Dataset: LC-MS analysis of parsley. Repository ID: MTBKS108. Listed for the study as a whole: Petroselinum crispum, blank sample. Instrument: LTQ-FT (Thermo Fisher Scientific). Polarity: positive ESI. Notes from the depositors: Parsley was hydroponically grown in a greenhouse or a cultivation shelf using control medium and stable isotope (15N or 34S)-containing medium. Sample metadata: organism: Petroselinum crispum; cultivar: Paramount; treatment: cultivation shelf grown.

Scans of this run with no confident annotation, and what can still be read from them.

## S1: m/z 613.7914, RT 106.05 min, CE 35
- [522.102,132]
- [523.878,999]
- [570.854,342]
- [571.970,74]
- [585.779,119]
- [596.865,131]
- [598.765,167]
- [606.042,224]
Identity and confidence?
Likely inorganic or metal-containing ion. Confidence 0.65. The spectrum may be mixed.

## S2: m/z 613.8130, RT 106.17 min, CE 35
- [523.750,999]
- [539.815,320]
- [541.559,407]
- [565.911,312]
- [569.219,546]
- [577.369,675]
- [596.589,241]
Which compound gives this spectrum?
Likely inorganic or metal-containing ion. Confidence 0.65.

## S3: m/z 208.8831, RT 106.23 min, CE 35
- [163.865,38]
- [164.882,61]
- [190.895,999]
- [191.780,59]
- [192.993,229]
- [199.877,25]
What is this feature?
Likely inorganic or metal-containing ion. Confidence 0.65. The spectrum may be mixed.

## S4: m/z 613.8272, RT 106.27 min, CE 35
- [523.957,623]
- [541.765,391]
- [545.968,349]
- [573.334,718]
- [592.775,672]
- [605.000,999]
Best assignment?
Likely inorganic or metal-containing ion. Confidence 0.65. The spectrum may be mixed.

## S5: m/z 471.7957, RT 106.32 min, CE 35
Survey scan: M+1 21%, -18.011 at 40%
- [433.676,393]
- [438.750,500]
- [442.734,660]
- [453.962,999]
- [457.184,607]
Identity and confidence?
Likely inorganic or metal-containing ion. Confidence 0.65.

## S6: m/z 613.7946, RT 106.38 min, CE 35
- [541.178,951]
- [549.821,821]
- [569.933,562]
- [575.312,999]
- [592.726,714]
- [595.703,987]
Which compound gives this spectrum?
Likely inorganic or metal-containing ion. Confidence 0.65. The spectrum may be mixed.

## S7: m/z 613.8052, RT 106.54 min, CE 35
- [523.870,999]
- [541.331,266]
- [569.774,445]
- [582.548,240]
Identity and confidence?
Likely inorganic or metal-containing ion. Confidence 0.65. The spectrum may be mixed.
